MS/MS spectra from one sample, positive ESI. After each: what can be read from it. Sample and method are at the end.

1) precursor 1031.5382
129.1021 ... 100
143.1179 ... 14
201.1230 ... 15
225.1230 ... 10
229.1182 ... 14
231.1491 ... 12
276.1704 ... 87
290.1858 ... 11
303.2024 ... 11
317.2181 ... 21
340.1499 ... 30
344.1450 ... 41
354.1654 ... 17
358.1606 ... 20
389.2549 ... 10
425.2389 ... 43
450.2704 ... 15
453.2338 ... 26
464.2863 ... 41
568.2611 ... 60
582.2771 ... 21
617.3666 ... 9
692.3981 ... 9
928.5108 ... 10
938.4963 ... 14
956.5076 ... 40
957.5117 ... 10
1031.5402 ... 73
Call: C48H75N10O15+; most likely C48H74N10O15 as [M+H]+. No structure assigned. Estimated probability 0.72. Eluted at 4.1 min.
Peak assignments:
- m/z 129.1021 C6H13N2O+
- m/z 143.1179 C7H15N2O+
- m/z 201.1230 C9H17N2O3+
- m/z 225.1230 C11H17N2O3+
- m/z 229.1182 C10H17N2O4+
- m/z 231.1491 C14H19N2O+
- m/z 276.1704 C15H22N3O2+
- m/z 290.1858 C16H24N3O2+
- m/z 938.4963 C46H68N9O12+ loss of C2H7NO3
- m/z 956.5076 C46H70N9O13+ loss of C2H5NO2
- m/z 1031.5402 precursor

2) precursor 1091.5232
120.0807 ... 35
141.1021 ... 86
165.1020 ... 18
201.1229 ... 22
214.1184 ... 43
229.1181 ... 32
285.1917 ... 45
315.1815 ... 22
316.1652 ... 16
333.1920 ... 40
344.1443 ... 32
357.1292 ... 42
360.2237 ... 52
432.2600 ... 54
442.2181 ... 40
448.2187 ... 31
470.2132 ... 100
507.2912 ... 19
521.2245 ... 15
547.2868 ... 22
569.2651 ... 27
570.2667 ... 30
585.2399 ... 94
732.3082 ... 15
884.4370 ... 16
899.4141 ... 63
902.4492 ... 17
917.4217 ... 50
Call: Small ions: 120.0807 C8H10N+. Eluted at 4.2 min.

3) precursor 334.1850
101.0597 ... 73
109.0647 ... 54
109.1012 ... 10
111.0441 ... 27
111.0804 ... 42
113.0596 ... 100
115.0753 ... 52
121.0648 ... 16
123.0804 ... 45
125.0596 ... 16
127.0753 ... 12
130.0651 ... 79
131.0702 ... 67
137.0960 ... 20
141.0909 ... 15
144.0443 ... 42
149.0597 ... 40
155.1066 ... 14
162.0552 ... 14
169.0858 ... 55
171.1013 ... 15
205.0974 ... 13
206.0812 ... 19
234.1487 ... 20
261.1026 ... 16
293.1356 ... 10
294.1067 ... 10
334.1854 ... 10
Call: Tentative composition C15H28NO7+. This scan alone may not settle the call. Estimated probability 0.84. Eluted at 4.4 min.
Peak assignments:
- m/z 101.0597 C5H9O2+
- m/z 109.0647 C7H9O+
- m/z 109.1012 C8H13+
- m/z 111.0441 C6H7O2+
- m/z 111.0804 C7H11O+
- m/z 113.0596 C6H9O2+
- m/z 115.0753 C6H11O2+
- m/z 121.0648 C8H9O+
- m/z 123.0804 C8H11O+
- m/z 125.0596 C7H9O2+
- m/z 127.0753 C7H11O2+
- m/z 131.0702 C6H11O3+
- m/z 137.0960 C9H13O+ loss of C6H15NO6
- m/z 141.0909 C8H13O2+ loss of C7H15NO5
- m/z 149.0597 C9H9O2+ loss of C6H19NO5
- m/z 155.1066 C9H15O2+ loss of C6H13NO5
- m/z 162.0552 C9H8NO2+ loss of C6H20O5
- m/z 169.0858 C9H13O3+ loss of C6H15NO4
- m/z 171.1013 C9H15O3+ loss of C6H13NO4
- m/z 234.1487 C14H20NO2+ loss of CH8O5
- m/z 334.1854 precursor

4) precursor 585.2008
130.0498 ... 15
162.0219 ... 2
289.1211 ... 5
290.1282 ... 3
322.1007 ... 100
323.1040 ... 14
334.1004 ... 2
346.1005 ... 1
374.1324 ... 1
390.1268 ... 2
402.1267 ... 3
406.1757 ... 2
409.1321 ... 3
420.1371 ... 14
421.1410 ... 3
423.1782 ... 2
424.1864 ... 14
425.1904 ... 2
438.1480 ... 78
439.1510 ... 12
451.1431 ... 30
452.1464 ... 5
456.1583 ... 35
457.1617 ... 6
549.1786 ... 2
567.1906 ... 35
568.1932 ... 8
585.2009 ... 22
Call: Tentative composition C28H33N4O8S+. This scan alone may not settle the call. Estimated probability 0.74. Eluted at 4.4 min.
Peak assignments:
- m/z 130.0498 C5H8NO3+
- m/z 322.1007 C18H16N3OS+
- m/z 420.1371 C23H22N3O3S+ loss of C5H11NO5
- m/z 438.1480 C23H24N3O4S+ loss of C5H9NO4
- m/z 456.1583 C23H26N3O5S+ loss of C5H7NO3
- m/z 567.1906 C28H31N4O7S+ loss of H2O
- m/z 585.2009 precursor

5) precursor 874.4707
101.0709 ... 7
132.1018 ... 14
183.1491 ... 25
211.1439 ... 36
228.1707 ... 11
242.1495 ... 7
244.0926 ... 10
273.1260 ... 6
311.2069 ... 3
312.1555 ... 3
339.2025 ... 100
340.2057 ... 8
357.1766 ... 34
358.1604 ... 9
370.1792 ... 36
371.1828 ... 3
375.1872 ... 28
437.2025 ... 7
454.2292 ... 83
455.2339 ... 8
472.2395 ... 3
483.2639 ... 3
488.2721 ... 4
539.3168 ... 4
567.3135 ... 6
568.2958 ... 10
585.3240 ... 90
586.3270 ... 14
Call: Tentative composition C41H64N9O12+. This ion alone may not settle the call. Estimated probability 0.72. Eluted at 4.6 min.
Peak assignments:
- m/z 101.0709 C4H9N2O+
- m/z 132.1018 C6H14NO2+
- m/z 183.1491 C10H19N2O+
- m/z 211.1439 C11H19N2O2+
- m/z 228.1707 C11H22N3O2+
- m/z 242.1495 C11H20N3O3+
- m/z 244.0926 C9H14N3O5+

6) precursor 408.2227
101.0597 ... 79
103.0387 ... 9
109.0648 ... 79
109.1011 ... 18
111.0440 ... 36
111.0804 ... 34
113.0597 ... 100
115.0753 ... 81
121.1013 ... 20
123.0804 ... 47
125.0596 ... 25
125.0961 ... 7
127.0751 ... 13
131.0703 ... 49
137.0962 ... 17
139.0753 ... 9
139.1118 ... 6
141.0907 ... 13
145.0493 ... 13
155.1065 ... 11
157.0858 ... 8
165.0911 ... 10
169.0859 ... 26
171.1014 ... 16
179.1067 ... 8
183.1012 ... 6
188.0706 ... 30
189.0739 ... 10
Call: Tentative composition C18H34NO9+. Estimated probability 0.76. Eluted at 4.7 min.
Peak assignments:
- m/z 101.0597 C5H9O2+
- m/z 103.0387 C4H7O3+
- m/z 109.0648 C7H9O+
- m/z 109.1011 C8H13+
- m/z 111.0440 C6H7O2+
- m/z 111.0804 C7H11O+
- m/z 113.0597 C6H9O2+
- m/z 115.0753 C6H11O2+
- m/z 121.1013 C9H13+
- m/z 123.0804 C8H11O+
- m/z 125.0596 C7H9O2+
- m/z 125.0961 C8H13O+
- m/z 127.0751 C7H11O2+
- m/z 131.0703 C6H11O3+
- m/z 137.0962 C9H13O+
- m/z 139.0753 C8H11O2+
- m/z 139.1118 C9H15O+
- m/z 141.0907 C8H13O2+
- m/z 145.0493 C6H9O4+
- m/z 155.1065 C9H15O2+
- m/z 157.0858 C8H13O3+
- m/z 165.0911 C10H13O2+
- m/z 169.0859 C9H13O3+
- m/z 171.1014 C9H15O3+
- m/z 179.1067 C11H15O2+
- m/z 183.1012 C10H15O3+
- m/z 188.0706 C11H10NO2+

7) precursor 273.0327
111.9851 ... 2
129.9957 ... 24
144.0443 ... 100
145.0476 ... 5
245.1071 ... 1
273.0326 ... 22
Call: [M+H]+ of C13H8N2O3S, probably Indolokine A5, O=C(O)c1csc(C(=O)c2c[nH]c3ccccc23)n1. Class: Indoles and derivatives. Estimated probability 0.74. Eluted at 4.7 min.
Structure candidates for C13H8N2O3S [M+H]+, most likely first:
- Indolokine A5, O=C(O)c1csc(C(=O)c2c[nH]c3ccccc23)n1: 0.74
- 1H-indole-3-carbonyl 1,3-thiazole-4-carboxylate, O=C(OC(=O)c1c[nH]c2ccccc12)c1cscn1: 0.03
- other: 0.23
Peak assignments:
- m/z 129.9957 C4H4NO2S+ loss of C9H5NO
- m/z 144.0443 C9H6NO+ loss of C4H3NO2S
- m/z 273.0326 precursor

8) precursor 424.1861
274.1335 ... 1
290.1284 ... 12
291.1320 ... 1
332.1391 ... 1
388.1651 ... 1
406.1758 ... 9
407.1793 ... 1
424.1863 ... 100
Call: Tentative composition C23H26N3O5+. Estimated probability 0.66. Eluted at 5.4 min.
Peak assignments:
- m/z 274.1335 C18H16N3+ loss of C5H10O5
- m/z 290.1284 C18H16N3O+ loss of C5H10O4
- m/z 332.1391 C20H18N3O2+ loss of C3H8O3
- m/z 388.1651 C23H22N3O3+ loss of 2 H2O
- m/z 406.1758 C23H24N3O4+ loss of H2O
- m/z 424.1863 precursor

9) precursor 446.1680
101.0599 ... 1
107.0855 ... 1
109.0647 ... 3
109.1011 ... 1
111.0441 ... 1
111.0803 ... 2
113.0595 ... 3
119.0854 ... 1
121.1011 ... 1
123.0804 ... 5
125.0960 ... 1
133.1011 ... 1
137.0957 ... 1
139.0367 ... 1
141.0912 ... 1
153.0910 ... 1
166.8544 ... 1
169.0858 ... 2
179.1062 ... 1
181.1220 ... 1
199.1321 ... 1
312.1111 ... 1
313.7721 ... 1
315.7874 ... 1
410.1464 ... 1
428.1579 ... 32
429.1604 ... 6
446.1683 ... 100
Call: Tentative formulas, best first: C18H29N3O8P+, score 0.28. Losses from the precursor: H2O to 428.1579. Eluted at 5.5 min.

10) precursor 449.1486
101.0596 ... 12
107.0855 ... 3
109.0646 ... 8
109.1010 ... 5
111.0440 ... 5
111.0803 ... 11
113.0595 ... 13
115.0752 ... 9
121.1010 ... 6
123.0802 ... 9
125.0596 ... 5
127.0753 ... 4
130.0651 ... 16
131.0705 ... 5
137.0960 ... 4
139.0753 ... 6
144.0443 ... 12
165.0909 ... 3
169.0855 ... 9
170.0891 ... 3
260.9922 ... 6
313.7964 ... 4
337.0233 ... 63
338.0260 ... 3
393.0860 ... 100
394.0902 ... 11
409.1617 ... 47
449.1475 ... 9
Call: Losses from the precursor: C4H8 to 393.0860. Small ions: 130.0651 C9H8N+, 121.1010 C9H13+. Eluted at 5.8 min.

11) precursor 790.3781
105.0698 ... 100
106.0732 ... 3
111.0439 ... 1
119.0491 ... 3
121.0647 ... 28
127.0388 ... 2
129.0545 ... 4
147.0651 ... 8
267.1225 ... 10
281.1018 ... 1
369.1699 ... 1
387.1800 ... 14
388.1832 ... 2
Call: Tentative composition C44H56NO12+. This ion alone may not settle the call. Estimated probability 0.64. Eluted at 5.9 min.
Peak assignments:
- m/z 105.0698 C8H9+
- m/z 121.0647 C8H9O+
- m/z 129.0545 C6H9O3+
- m/z 147.0651 C6H11O4+
- m/z 267.1225 C14H19O5+
- m/z 387.1800 C22H27O6+

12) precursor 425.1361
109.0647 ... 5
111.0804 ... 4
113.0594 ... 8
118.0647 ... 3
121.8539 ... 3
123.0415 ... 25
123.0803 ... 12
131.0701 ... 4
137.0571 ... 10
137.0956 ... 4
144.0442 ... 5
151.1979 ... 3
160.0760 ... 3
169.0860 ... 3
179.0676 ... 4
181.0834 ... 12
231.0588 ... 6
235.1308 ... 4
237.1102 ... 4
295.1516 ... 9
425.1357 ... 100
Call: Tentative composition C22H26KO6+. This ion alone may not settle the call. Eluted at 5.9 min.

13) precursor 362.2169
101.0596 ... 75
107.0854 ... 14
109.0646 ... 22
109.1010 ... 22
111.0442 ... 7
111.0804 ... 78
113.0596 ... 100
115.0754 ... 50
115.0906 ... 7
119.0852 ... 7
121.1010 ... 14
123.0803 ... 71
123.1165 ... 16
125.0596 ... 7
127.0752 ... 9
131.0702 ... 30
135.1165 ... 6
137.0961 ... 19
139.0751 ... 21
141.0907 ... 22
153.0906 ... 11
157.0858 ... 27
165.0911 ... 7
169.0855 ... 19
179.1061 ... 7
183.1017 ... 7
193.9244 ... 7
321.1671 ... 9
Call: C17H32NO7+; most likely C17H28O7 as [M+NH4]+. No structure assigned. Estimated probability 0.76. Eluted at 6.2 min.
Peak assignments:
- m/z 101.0596 C5H9O2+
- m/z 107.0854 C8H11+
- m/z 109.0646 C7H9O+
- m/z 109.1010 C8H13+
- m/z 111.0442 C6H7O2+
- m/z 111.0804 C7H11O+
- m/z 113.0596 C6H9O2+
- m/z 115.0754 C6H11O2+
- m/z 119.0852 C9H11+
- m/z 121.1010 C9H13+
- m/z 123.0803 C8H11O+
- m/z 123.1165 C9H15+
- m/z 125.0596 C7H9O2+
- m/z 127.0752 C7H11O2+
- m/z 131.0702 C6H11O3+
- m/z 135.1165 C10H15+
- m/z 137.0961 C9H13O+
- m/z 139.0751 C8H11O2+
- m/z 141.0907 C8H13O2+
- m/z 153.0906 C9H13O2+
- m/z 157.0858 C8H13O3+
- m/z 165.0911 C10H13O2+ loss of C7H19NO5
- m/z 169.0855 C9H13O3+ loss of C8H19NO4
- m/z 179.1061 C11H15O2+ loss of C6H17NO5
- m/z 183.1017 C10H15O3+ loss of C7H17NO4

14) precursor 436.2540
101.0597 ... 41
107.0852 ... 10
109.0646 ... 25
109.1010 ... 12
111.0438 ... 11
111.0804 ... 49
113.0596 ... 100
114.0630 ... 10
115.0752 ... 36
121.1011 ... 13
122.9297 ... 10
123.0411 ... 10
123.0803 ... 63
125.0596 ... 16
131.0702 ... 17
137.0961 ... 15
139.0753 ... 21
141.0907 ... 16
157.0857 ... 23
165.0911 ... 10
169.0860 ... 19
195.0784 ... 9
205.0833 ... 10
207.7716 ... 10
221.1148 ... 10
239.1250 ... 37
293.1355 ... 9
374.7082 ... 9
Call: C20H38NO9+; most likely C20H34O9 as [M+NH4]+. No structure assigned. Estimated probability 0.88. Eluted at 6.2 min.
Peak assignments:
- m/z 101.0597 C5H9O2+
- m/z 107.0852 C8H11+
- m/z 109.0646 C7H9O+
- m/z 109.1010 C8H13+
- m/z 111.0438 C6H7O2+
- m/z 111.0804 C7H11O+
- m/z 113.0596 C6H9O2+
- m/z 115.0752 C6H11O2+
- m/z 121.1011 C9H13+
- m/z 123.0803 C8H11O+
- m/z 125.0596 C7H9O2+
- m/z 131.0702 C6H11O3+
- m/z 137.0961 C9H13O+
- m/z 139.0753 C8H11O2+
- m/z 141.0907 C8H13O2+
- m/z 157.0857 C8H13O3+
- m/z 165.0911 C10H13O2+
- m/z 169.0860 C9H13O3+

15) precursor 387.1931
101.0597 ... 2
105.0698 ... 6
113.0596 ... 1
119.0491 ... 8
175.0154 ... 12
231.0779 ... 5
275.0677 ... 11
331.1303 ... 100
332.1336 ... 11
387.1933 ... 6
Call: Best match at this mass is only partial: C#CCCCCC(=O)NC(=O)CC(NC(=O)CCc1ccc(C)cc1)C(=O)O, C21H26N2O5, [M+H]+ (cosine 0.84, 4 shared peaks). Tentative formulas, best first: C19H32O6P+, score 0.35. Losses from the precursor: C4H8 to 331.1303. Small ions: 105.0698 C8H9+. Eluted at 6.4 min.

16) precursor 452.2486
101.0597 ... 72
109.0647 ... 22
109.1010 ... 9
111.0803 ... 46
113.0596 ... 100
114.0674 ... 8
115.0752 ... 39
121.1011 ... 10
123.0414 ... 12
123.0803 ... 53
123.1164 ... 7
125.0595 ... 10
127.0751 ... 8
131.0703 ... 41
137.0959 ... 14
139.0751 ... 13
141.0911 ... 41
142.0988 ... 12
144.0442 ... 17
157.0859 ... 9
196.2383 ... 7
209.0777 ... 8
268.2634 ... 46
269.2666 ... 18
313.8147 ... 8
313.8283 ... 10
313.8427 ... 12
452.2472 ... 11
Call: Tentative composition C20H38NO10+. This ion alone may not settle the call. Estimated probability 0.81. Eluted at 6.5 min.
Peak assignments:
- m/z 101.0597 C5H9O2+
- m/z 109.0647 C7H9O+
- m/z 109.1010 C8H13+
- m/z 111.0803 C7H11O+
- m/z 113.0596 C6H9O2+
- m/z 115.0752 C6H11O2+
- m/z 121.1011 C9H13+
- m/z 123.0803 C8H11O+
- m/z 123.1164 C9H15+
- m/z 125.0595 C7H9O2+
- m/z 127.0751 C7H11O2+
- m/z 131.0703 C6H11O3+
- m/z 137.0959 C9H13O+
- m/z 139.0751 C8H11O2+
- m/z 141.0911 C8H13O2+
- m/z 157.0859 C8H13O3+
- m/z 268.2634 C17H34NO+ loss of C3H4O9
- m/z 452.2472 precursor

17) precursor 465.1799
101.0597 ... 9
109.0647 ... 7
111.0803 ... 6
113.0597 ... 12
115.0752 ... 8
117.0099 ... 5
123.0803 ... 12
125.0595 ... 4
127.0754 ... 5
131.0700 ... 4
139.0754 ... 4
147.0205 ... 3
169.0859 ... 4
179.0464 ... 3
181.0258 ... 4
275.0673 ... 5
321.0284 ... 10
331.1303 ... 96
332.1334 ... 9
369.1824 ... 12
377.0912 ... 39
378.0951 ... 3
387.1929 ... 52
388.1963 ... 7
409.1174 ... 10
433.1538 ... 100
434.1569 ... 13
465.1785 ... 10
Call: Losses from the precursor: CH4O to 433.1538, C4H8 to 409.1174. Eluted at 6.6 min.

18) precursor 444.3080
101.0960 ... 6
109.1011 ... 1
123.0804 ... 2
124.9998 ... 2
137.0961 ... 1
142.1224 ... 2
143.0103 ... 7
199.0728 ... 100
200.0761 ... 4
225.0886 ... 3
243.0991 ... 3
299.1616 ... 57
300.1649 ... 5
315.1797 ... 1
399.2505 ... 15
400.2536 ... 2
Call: C20H47NO7P+; most likely C20H43O7P as [M+NH4]+. No structure assigned. Estimated probability 0.83. Eluted at 7.5 min.
Structure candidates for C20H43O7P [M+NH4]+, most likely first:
- CCCCCCOCCOP(=O)(OCCOCCCC)OCCOCCCC (in silico): 0.10
- other: 0.90
Peak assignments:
- m/z 101.0960 C6H13O+
- m/z 143.0103 C2H8O5P+
- m/z 199.0728 C6H16O5P+
- m/z 299.1616 C12H28O6P+ loss of C8H19NO
- m/z 399.2505 C18H40O7P+ loss of C2H7N

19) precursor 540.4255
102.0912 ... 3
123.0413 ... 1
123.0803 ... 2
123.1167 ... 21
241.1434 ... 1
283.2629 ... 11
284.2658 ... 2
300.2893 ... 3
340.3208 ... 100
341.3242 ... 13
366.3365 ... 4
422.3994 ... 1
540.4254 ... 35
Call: C31H58NO6+; most likely C31H57NO6 as [M+H]+. No structure assigned. Class: Fatty Acyls. Estimated probability 0.81. Eluted at 7.6 min.
Structure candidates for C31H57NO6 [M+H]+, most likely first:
- CCCCCCCCCCCCCCCC(=O)OCCN1C(C)(C)CC(OC(=O)CCC(=O)O)CC1(C)C (in silico): 0.23
- other: 0.77
Peak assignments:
- m/z 123.1167 C9H15+
- m/z 283.2629 C18H35O2+
- m/z 340.3208 C21H42NO2+
- m/z 366.3365 C23H44NO2+ loss of C8H14O4
- m/z 540.4254 precursor

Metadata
Organism or sample type: Streptomyces sp.
Acquired on: Q Exactive
Time: 14 days
Material: culture extract
Method: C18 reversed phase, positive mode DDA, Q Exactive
Extract: methanol
Medium: ISP-2 agar
Data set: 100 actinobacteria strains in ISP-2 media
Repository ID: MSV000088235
